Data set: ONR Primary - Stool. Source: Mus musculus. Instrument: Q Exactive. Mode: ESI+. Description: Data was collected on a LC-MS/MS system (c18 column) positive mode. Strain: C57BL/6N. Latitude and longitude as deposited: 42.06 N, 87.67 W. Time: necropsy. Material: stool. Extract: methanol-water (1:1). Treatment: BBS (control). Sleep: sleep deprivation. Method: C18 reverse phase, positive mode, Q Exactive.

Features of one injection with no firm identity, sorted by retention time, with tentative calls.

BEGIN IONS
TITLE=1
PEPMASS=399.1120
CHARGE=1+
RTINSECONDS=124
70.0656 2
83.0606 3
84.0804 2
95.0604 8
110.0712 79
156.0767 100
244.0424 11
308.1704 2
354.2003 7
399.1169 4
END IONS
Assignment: Formula candidates: C19H19N4O4S+ (score 0.65, explains 82%). Top candidate: [M+H]+ of C19H18N4O4S. Assuming C19H19N4O4S+: main product ions: 244.0424 C13H10NO2S+, 156.0767 C6H10N3O2+, 110.0712 C5H8N3+, 95.0604 C5H7N2+. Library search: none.

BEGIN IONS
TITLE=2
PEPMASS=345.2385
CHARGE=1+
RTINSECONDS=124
70.0653 7 C4H8N+
84.0809 100 C5H10N+
86.0965 8 C5H12N+
130.0861 65 C6H12NO2+
193.1868 5
216.1599 5 C11H22NO3+
282.2047 6
295.7694 5
327.1032 6
345.2370 69 C17H33N2O5+ (precursor)
END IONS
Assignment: C17H33N2O5+; most likely C17H32N2O5 as [M+H]+. No structure assigned.
Possible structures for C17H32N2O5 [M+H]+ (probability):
- NCCCCC(NC(=O)CCCCCCCCCC(=O)O)C(=O)O (in silico), p=0.15
- not listed, p=0.85

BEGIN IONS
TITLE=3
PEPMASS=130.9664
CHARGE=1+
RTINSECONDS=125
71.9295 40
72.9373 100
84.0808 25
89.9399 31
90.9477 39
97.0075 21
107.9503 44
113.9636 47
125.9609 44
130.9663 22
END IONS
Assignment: Likely inorganic or metal-containing ion.

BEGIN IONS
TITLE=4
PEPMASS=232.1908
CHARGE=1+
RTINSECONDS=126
55.0547 15 C4H7+
84.0812 5 C5H10N+
84.9600 11
100.0761 22 C5H10NO+
101.0600 35 C5H9O2+
118.0866 24 C5H12NO2+
158.9286 8
176.9381 8
204.9328 7
232.1902 100 C12H26NO3+ (precursor)
END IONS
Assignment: Ion formula probably C12H26NO3+.

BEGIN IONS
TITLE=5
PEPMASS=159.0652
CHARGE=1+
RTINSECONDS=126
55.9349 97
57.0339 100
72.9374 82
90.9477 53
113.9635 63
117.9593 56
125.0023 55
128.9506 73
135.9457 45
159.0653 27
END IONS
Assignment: Low-mass fragments fit 57.0339 C3H5O+. No formula scored well. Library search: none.

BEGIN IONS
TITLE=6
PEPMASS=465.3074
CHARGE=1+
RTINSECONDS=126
61.0925 4
100.0756 100 C5H10NO+
130.0862 40 C6H12NO2+
167.0898 4
171.1487 30 C9H19N2O+
176.8371 4
201.1604 10 C10H21N2O2+
307.2477 4
352.9759 4
465.3080 85 C24H41N4O5+ (precursor)
END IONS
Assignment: C24H41N4O5+; most likely C24H40N4O5 as [M+H]+. No structure assigned. A better scan would help confirm this.

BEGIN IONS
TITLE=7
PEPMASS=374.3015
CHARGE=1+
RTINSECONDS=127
70.0654 9 C4H8N+
72.0810 70 C4H10N+
84.0808 16 C5H10N+
130.0867 11 C6H12NO2+
147.1125 15 C6H15N2O2+
268.1904 36
286.2007 100 C15H28NO4+ (C4H12N2 lost)
303.2281 10 C15H31N2O4+ (C4H9N lost)
357.2743 42 C19H37N2O4+ (NH3 lost)
374.3007 74 C19H40N3O4+ (precursor)
END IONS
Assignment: C19H40N3O4+; most likely C19H39N3O4 as [M+H]+. No structure assigned.
Possible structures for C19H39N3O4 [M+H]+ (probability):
- NCCCCNCCCNC(=O)CCCCCCCC(=O)OCCCO (in silico), p=0.09
- NCCCCNCCCNC(=O)CC(O)CCCCCCCCC(=O)O (in silico), p=0.04
- not listed, p=0.87

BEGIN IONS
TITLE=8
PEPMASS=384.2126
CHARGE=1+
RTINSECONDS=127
70.0654 9 C4H8N+
72.0810 18 C4H10N+
84.0809 8 C5H10N+
110.0709 43 C5H8N3+
152.0815 6 C7H10N3O+
156.0765 16 C6H10N3O2+
296.1965 16 C15H26N3O3+ (C3H4O3 lost)
338.2076 24 C17H28N3O4+ (CH2O2 lost)
339.3385 5
384.2127 100 C18H30N3O6+ (precursor)
END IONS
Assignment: C18H30N3O6+; most likely C18H29N3O6 as [M+H]+. No structure assigned. A better scan would help confirm this.
Possible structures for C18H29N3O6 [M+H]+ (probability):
- O=C(O)CCCCCCCCCC(O)C(=O)NC(Cc1cnc[nH]1)C(=O)O (in silico), p=0.10
- not listed, p=0.90

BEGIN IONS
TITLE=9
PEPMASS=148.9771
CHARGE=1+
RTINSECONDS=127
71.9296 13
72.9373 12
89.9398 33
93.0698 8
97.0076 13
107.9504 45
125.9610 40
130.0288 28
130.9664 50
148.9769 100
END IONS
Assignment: Likely inorganic or metal-containing ion.

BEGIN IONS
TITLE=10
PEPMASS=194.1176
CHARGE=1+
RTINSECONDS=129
58.0656 18 C3H8N+
107.0490 2
135.0438 63 C8H7O2+ (C3H9N lost)
136.0473 2
150.1277 4 C10H16N+ (CO2 lost)
194.1173 100 C11H16NO2+ (precursor)
END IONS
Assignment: Tentatively (4-carboxyphenyl)methyl-trimethylazanium, C[N+](C)(C)Cc1ccc(C(=O)O)cc1 or a related isomer (C11H16NO2, [M]+).
Possible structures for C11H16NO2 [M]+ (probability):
- (4-carboxyphenyl)methyl-trimethylazanium, C[N+](C)(C)Cc1ccc(C(=O)O)cc1, p=0.50
- (3-carboxyphenyl)methyl-trimethylazanium, C[N+](C)(C)Cc1cccc(C(=O)O)c1, p=0.06
- not listed, p=0.44

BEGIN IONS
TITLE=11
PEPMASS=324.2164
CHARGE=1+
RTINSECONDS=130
84.0810 10 C5H10N+
110.0717 8
135.8971 6
230.0869 6
265.9638 7
269.8970 6
278.1527 8
306.2065 26 C18H28NO3+ (H2O lost)
319.3069 6
324.2177 100 C18H30NO4+ (precursor)
END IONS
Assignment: Ion formula probably C18H30NO4+.
Possible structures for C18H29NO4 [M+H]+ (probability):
- CCC(O)c1ccc(OCC(O)CN2CCCCC2)c(OC)c1, p=0.13
- CCOc1c(OC)cc(CC2CN(CC)CCC2O)cc1OC, p=0.09
- CCCC1(CO)CCN(CCOc2ccccc2OC)CC1O, p=0.03
- not listed, p=0.75

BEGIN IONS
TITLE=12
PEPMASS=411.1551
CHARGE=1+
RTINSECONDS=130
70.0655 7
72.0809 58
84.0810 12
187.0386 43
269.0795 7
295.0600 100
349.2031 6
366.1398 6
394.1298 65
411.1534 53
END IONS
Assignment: Neutral losses: NH3 to 394.1298. Formula candidates: C22H23N2O6+ (score 0.60, explains 90%); C20H25F2N2O3S+ (score 0.14, explains 95%); C19H24FN2O7+ (score 0.14, explains 90%). Assuming C22H23N2O6+: peaks explained: 394.1298 C22H20NO6+, 295.0600 C17H11O5+, 269.0795 C16H13O4+, 187.0386 C11H7O3+, 84.0810 C5H10N+, 72.0809 C4H10N+, 70.0655 C4H8N+. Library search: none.

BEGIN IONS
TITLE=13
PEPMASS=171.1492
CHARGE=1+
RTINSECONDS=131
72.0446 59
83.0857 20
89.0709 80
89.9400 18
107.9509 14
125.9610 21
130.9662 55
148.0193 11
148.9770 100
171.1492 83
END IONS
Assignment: Ion formula probably C9H19N2O+.

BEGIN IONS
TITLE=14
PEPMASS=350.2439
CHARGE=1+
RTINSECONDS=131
70.0652 7 C4H8N+
84.0807 23 C5H10N+
107.0494 20 C7H7O+
110.0714 5 C5H8N3+
129.1017 6 C6H13N2O+
130.0861 9 C6H12NO2+
206.1174 100 C12H16NO2+
222.1489 26 C13H20NO2+
333.9561 5
350.2429 59 C19H32N3O3+ (precursor)
END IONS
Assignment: C19H32N3O3+; most likely C19H31N3O3 as [M+H]+. No structure assigned. A better scan would help confirm this.
Possible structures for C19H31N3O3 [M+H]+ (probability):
- CCC(=O)NCCCCNCCCNC(=O)CCc1ccc(O)cc1 (in silico), p=0.11
- not listed, p=0.89

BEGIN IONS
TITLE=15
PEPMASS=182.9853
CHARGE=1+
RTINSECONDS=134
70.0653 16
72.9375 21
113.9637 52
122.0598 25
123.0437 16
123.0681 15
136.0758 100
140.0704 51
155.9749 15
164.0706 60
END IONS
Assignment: Likely inorganic or metal-containing ion. A better scan would help confirm this.

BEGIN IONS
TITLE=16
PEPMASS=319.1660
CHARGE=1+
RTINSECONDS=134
70.0654 3 C4H8N+
84.0808 6 C5H10N+
86.0238 2 C3H4NO2+
101.0596 3 C5H9O2+
102.0554 2 C4H8NO2+
119.0607 3 C7H7N2+
132.0291 11 C4H6NO4+
219.1127 28 C12H15N2O2+
277.1314 3
319.1653 100 C17H23N2O4+ (precursor)
END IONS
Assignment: Ion formula probably C17H23N2O4+.

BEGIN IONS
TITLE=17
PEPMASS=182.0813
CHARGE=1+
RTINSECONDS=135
72.9376 7
93.0700 7 C7H9+ (C2H3NO3 lost)
112.0753 6 C6H10NO+ (C3H2O2 lost)
113.9640 9
122.0602 24 C7H8NO+ (C2H4O2 lost)
123.0443 13 C7H7O2+ (C2H5NO lost)
136.0759 63 C8H10NO+ (CH2O2 lost)
140.0698 28 C7H10NO2+ (C2H2O lost)
164.0708 25 C9H10NO2+ (H2O lost)
182.0810 100 C9H12NO3+ (precursor)
END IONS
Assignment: C9H12NO3+; most likely C9H11NO3 as [M+H]+. No structure assigned.

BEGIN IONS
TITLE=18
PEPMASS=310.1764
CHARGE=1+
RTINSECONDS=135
70.0655 4 C4H8N+
84.0810 9 C5H10N+
95.0606 4
100.0758 3
110.0713 11 C5H8N3+
167.0709 2
251.1992 3
264.1707 100 C14H22N3O2+ (CH2O2 lost)
265.1741 4
310.1742 51 C15H24N3O4+ (precursor)
END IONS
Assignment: C15H24N3O4+; most likely C15H23N3O4 as [M+H]+. No structure assigned.
Possible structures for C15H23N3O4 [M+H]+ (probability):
- CC(=O)CCCCCCC(=O)NC(Cc1cnc[nH]1)C(=O)O (in silico), p=0.07
- CCCCCCCC(=O)C(=O)NC(Cc1cnc[nH]1)C(=O)O (in silico), p=0.05
- O=CCCCCCCCC(=O)NC(Cc1cnc[nH]1)C(=O)O (in silico), p=0.05
- not listed, p=0.83

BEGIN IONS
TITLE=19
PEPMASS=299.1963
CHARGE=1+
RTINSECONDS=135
70.0655 4 C4H8N+
72.0810 2 C4H10N+
84.0810 4 C5H10N+
86.0966 3 C5H12N+
138.0912 21 C8H12NO+
183.1137 4 C9H15N2O2+
194.1540 57 C12H20NO+
238.1417 3
255.2057 3 C14H27N2O2+ (CO2 lost)
299.1959 100 C15H27N2O4+ (precursor)
END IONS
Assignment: Ion formula probably C15H27N2O4+.

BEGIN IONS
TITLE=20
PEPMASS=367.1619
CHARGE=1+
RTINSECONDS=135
70.0657 3
84.0808 15 C5H10N+
130.0866 6 C6H12NO2+
147.0917 25 C9H11N2+
220.1343 5
238.1448 8 C13H20NO3+
281.1492 100 C14H21N2O4+ (C2H2N2O2 lost)
282.1530 8
324.1573 6
350.1349 27 C16H20N3O6+ (NH3 lost)
END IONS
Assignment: Ion formula probably C16H23N4O6+. A better scan would help confirm this.

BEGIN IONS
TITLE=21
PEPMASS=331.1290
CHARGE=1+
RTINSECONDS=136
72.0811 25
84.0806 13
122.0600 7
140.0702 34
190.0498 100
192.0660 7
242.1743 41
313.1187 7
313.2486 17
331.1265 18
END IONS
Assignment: Low-mass fragments fit 122.0600 C7H8NO+, 84.0806 C5H10N+, 72.0811 C4H10N+. No formula scored well. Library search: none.

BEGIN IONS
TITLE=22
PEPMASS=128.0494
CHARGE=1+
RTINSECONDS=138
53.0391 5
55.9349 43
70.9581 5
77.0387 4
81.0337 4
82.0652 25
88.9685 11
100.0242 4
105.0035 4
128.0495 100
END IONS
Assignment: The ion is C9H6N+. Another ion of the same compound would help confirm this.

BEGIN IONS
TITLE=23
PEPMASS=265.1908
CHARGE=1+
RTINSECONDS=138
84.0808 100 C5H10N+
122.0710 26
130.0864 26 C6H12NO2+
136.1119 30 C9H14N+
148.1121 32 C10H14N+
202.1583 43 C14H20N+ (CH5NO2 lost)
204.1745 98 C14H22N+ (CH3NO2 lost)
209.1289 24 C11H17N2O2+ (C4H8 lost)
220.1698 23 C14H22NO+ (CH3NO lost)
265.1911 83 C15H25N2O2+ (precursor)
END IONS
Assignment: Ion formula probably C15H25N2O2+. Likely class: Carboxylic acids and derivatives.

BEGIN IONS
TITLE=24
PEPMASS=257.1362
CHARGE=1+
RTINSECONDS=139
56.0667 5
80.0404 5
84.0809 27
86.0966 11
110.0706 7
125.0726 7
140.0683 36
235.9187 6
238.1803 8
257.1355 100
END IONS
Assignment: Ion formula probably C16H18NO2+. What was isolated is the M+1 isotope of that ion.

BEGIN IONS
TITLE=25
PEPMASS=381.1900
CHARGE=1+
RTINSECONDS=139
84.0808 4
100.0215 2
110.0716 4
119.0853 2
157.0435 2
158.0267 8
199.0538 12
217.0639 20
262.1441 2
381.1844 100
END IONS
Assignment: Low-mass fragments fit 119.0853 C9H11+, 84.0808 C5H10N+. No formula scored well. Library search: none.

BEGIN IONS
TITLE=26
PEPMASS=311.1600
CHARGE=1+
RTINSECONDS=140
55.0550 3 C4H7+
101.0598 5 C5H9O2+
110.0717 4
136.0392 31 C7H6NO2+
193.0970 9 C10H13N2O2+
211.1079 13 C10H15N2O3+
265.1776 5
288.1836 4
293.1500 3 C15H21N2O4+ (H2O lost)
311.1598 100 C15H23N2O5+ (precursor)
END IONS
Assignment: Ion formula probably C15H23N2O5+. A better scan would help confirm this.

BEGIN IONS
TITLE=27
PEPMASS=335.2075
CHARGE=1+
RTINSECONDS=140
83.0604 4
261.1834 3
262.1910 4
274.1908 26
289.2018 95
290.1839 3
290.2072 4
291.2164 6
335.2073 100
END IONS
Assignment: Neutral losses: CH2O2 to 289.2018. Formula candidates: C17H27N4O3+ (score 0.84, explains 78%); C16H31O7+ (score 0.16, explains 38%). Top candidate: [M+H]+ of C17H26N4O3. Assuming C17H27N4O3+: main product ions: 289.2018 C16H25N4O+, 274.1908 C16H24N3O+, 83.0604 C4H7N2+. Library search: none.

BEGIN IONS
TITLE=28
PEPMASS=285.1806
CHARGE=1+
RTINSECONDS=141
70.0654 34 C4H8N+
84.0810 12 C5H10N+
86.0967 4 C5H12N+
101.0601 13 C5H9O2+
108.0808 4 C7H10N+
110.0714 4
112.0872 17
168.1020 5 C9H14NO2+
222.9288 3
285.1805 100 C14H25N2O4+ (precursor)
END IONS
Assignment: Ion formula probably C14H25N2O4+. Another ion of the same compound would help confirm this.

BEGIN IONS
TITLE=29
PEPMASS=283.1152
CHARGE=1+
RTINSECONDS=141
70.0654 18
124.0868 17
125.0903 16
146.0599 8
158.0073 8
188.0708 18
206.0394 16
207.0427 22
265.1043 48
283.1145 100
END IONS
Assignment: Neutral losses: H2O to 265.1043. Low-mass fragments fit 124.0868 C6H10N3+, 70.0654 C4H8N+. No formula scored well. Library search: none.

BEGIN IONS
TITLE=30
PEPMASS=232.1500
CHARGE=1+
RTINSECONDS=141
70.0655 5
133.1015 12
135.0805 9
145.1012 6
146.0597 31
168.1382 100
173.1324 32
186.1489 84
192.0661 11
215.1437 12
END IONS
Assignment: Low-mass fragments fit 70.0655 C4H8N+. No formula scored well. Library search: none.

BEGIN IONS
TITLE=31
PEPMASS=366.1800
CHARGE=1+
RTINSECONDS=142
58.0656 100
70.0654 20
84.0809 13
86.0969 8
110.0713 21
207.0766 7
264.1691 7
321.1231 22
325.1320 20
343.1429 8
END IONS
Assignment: Neutral losses: C2H7N to 321.1231. Low-mass fragments fit 110.0713 C5H8N3+, 86.0969 C5H12N+, 84.0809 C5H10N+, 70.0654 C4H8N+, 58.0656 C3H8N+. Formula candidates: C13H28N5O5S+ (score 0.24, explains 70%); C21H24N3O3+ (score 0.15, explains 61%). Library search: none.

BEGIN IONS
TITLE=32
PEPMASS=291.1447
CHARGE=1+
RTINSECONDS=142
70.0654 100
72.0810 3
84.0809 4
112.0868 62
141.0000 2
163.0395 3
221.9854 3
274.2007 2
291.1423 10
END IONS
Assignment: Formula candidates: C14H19N4O3+ (score 0.88, explains 83%). Top candidate: [M+H]+ of C14H18N4O3. Assuming C14H19N4O3+: fragment formulas: 112.0868 C5H10N3+, 84.0809 C5H10N+, 70.0654 C4H8N+. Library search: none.

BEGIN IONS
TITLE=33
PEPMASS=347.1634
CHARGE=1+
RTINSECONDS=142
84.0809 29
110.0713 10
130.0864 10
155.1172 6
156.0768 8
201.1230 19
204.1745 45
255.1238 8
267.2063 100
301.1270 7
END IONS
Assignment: Neutral losses: SO3 to 267.2063. Formula candidates: C15H27N2O5S+ (score 0.59, explains 71%). Top candidate: [M+H]+ of C15H26N2O5S. Assuming C15H27N2O5S+: assigned ions: 267.2063 C15H27N2O2+, 204.1745 C14H22N+, 201.1230 C9H17N2O3+, 155.1172 C8H15N2O+, 130.0864 C6H12NO2+, 84.0809 C5H10N+. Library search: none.

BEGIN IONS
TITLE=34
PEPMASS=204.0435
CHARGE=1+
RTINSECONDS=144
84.0444 17 C4H6NO+
84.0808 37 C5H10N+
95.0602 7 C5H7N2+
119.0854 21
122.0713 8 C6H8N3+ (H2O3S lost)
126.0548 17 C6H8NO2+ (H2N2OS lost)
138.0547 25
144.0652 13 C6H10NO3+ (N2S lost)
159.1168 21
204.0439 100 C6H10N3O3S+ (precursor)
END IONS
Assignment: C6H10N3O3S+; most likely C6H9N3O3S as [M+H]+. No structure assigned. A better scan would help confirm this.
Possible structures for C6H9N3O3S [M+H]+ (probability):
- (4-amino-2-methylpyrimidin-5-yl)methanesulfonic acid, Cc1ncc(CS(=O)(=O)O)c(N)n1, p=0.05
- (4,6-dimethylpyrimidin-2-yl)sulfamic acid, Cc1cc(C)nc(NS(=O)(=O)O)n1, p=0.05
- not listed, p=0.90
